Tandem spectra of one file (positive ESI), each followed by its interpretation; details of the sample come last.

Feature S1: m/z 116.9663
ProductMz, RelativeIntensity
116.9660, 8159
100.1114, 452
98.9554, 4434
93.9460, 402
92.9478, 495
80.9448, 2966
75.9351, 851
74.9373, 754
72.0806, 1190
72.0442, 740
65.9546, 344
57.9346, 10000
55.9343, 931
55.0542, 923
Likely inorganic or metal-containing ion. Estimated probability 0.80. It comes off at 39 s.

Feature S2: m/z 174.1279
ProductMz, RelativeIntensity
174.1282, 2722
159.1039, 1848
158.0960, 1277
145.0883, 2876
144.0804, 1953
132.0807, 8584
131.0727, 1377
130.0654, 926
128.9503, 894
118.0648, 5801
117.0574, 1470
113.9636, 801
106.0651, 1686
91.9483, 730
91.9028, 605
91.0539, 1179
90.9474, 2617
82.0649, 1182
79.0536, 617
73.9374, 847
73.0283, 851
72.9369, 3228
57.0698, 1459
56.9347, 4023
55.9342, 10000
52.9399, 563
Ion C12H16N+, likely [M+H]+ of C12H15N; structure open. Estimated probability 0.79. It comes off at 39 s.
Possible structures for C12H15N [M+H]+ (probability): 2,2,4-Trimethyl-1,2-dihydroquinoline, CC1=CC(C)(C)Nc2ccccc21 (45%) | 2,2,3-trimethyl-1H-quinoline, CC1=Cc2ccccc2NC1(C)C (6%) | not listed (49%)
Peak assignments: 174.1282 C12H16N+ (precursor) | 159.1039 C11H13N+• | 158.0960 C11H12N+ loss of CH4 | 145.0883 C10H11N+• | 144.0804 C10H10N+ loss of C2H6 | 132.0807 C9H10N+ loss of C3H6 | 131.0727 C9H9N+• | 130.0654 C9H8N+ loss of C3H8 | 118.0648 C8H8N+ loss of C4H8 | 117.0574 C8H7N+• | 106.0651 C7H8N+ loss of C5H8 | 91.0539 C7H7+ loss of C5H9N | 82.0649 C5H8N+ loss of C7H8 | 79.0536 C6H7+ loss of C6H9N | 57.0698 C4H9+ loss of C8H7N

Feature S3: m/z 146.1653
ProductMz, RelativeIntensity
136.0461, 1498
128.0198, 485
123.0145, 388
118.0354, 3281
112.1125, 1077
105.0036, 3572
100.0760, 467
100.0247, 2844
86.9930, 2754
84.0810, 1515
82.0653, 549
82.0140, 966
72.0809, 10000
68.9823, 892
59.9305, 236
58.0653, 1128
The ion is C7H20N3+. A better scan would help confirm this. Some main peaks are unassigned, so the spectrum may be mixed. It comes off at 40 s.

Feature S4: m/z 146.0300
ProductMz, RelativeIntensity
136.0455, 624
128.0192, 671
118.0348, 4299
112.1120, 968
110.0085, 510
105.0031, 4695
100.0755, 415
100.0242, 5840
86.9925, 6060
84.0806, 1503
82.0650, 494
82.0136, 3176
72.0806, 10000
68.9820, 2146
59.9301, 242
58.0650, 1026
Probably not a sample metabolite as such: magnesium adduct ion, MgC3H8NO4+. Estimated probability 0.64. It comes off at 40 s.

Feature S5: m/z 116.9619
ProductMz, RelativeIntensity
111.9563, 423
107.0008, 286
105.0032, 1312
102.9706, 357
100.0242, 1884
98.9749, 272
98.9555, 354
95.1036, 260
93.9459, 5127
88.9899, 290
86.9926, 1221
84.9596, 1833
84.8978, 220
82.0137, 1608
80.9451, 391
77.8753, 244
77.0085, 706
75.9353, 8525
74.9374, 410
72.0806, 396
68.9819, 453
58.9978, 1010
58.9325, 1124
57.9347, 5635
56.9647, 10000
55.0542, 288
Likely inorganic or metal-containing ion. Estimated probability 0.80. It comes off at 41 s.

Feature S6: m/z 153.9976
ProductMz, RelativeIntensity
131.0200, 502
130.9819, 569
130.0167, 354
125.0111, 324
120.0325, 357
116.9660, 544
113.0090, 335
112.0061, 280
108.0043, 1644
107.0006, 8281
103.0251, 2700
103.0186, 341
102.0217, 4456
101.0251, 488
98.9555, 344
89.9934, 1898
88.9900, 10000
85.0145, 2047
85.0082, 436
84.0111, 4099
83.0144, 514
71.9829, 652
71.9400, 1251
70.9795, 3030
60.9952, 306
Likely inorganic or metal-containing ion. A better scan would help confirm this. Estimated probability 0.78. It comes off at 41 s.

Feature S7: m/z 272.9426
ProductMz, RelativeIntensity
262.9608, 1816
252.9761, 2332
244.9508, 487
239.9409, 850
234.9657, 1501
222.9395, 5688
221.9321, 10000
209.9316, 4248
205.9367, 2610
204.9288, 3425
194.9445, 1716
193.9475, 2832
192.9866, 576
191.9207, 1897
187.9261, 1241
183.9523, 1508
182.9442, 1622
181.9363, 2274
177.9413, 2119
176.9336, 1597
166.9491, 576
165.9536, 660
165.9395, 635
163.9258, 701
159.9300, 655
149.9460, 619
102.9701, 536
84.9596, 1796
Likely inorganic or metal-containing ion. Estimated probability 0.80. It comes off at 41 s.

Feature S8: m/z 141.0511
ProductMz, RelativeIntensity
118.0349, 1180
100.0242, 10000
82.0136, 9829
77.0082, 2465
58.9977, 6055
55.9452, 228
Probably not a sample metabolite as such: magnesium adduct ion, MgC4H9N2O2+. Estimated probability 0.66. It comes off at 41 s.

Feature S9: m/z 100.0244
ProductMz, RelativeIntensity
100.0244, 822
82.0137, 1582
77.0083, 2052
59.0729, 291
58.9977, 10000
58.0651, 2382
Probably not a sample metabolite as such: magnesium adduct ion, MgC2H6NO2+. Estimated probability 0.88. It comes off at 42 s.

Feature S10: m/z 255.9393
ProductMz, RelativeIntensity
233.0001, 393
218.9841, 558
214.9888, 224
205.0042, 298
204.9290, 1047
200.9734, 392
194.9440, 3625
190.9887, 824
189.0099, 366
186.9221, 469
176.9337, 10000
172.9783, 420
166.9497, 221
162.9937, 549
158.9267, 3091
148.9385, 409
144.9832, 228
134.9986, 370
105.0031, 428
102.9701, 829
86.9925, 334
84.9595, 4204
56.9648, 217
Likely inorganic or metal-containing ion. Estimated probability 0.80. It comes off at 42 s.

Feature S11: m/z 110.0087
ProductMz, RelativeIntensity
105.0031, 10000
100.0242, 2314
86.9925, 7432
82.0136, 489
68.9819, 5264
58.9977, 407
Probably not a sample metabolite as such: magnesium adduct ion, MgC3H4NO2+. Estimated probability 0.97. It comes off at 43 s.

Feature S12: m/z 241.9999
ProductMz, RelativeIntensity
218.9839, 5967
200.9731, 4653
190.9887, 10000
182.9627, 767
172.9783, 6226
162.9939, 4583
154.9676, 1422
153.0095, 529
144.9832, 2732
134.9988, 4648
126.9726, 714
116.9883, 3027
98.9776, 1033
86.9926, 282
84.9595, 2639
Best ion formula, uncertain: C13H5ClNO2+. Another ion of the same compound would help confirm this. It comes off at 43 s.

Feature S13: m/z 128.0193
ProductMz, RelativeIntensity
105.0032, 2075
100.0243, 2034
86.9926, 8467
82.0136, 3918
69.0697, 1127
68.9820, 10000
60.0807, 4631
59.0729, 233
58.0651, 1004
Probably not a sample metabolite as such: magnesium adduct ion, MgC3H6NO3+. Estimated probability 0.82. It comes off at 43 s.

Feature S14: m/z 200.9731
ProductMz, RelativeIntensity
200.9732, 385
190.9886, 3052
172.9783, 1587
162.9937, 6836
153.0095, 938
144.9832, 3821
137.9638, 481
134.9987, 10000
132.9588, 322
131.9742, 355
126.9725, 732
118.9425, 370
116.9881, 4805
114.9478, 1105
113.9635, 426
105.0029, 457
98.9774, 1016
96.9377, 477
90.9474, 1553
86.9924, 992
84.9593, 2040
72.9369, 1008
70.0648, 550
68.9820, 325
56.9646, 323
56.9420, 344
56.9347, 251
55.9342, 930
Best ion formula, uncertain: C11H2ClO2+. Some main peaks are unassigned, so the spectrum may be mixed. It comes off at 43 s.

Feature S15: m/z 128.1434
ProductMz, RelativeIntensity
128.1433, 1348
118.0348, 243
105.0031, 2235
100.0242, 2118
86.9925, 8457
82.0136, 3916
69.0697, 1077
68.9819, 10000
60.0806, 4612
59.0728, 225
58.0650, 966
The ion is C8H18N+. Some main peaks are unassigned, so the spectrum may be mixed. It comes off at 43 s.

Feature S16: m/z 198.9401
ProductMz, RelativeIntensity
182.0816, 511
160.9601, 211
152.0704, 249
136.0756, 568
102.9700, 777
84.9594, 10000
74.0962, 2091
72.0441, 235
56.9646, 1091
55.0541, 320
Unknown. It comes off at 43 s.

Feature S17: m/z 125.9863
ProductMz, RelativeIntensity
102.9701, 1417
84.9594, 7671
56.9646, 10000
Likely inorganic or metal-containing ion. Estimated probability 0.80. It comes off at 43 s.

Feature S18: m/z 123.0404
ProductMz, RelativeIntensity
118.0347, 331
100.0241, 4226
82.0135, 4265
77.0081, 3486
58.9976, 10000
Probably not a sample metabolite as such: magnesium adduct ion, MgC4H7N2O+. Estimated probability 0.57. It comes off at 43 s.

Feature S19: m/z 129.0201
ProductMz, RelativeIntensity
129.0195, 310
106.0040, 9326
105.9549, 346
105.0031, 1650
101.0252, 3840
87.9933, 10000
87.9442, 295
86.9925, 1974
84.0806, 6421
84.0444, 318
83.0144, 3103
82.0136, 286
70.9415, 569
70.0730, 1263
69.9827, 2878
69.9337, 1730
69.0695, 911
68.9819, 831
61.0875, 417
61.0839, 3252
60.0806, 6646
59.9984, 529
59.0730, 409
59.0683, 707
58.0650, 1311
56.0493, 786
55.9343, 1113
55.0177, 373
Precursor loses CO to 101.0252, CH2O2 to 83.0144. It comes off at 44 s.

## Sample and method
Source: Piper
Acquired on: Orbitrap ID-X
Preparation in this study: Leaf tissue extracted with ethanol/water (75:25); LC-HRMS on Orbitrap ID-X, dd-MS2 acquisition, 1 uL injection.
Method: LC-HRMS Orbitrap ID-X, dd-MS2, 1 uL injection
Material: leaf
Extract: ethanol/water 75:25
Project: Piper Plants LC-HRMS Screening
MassIVE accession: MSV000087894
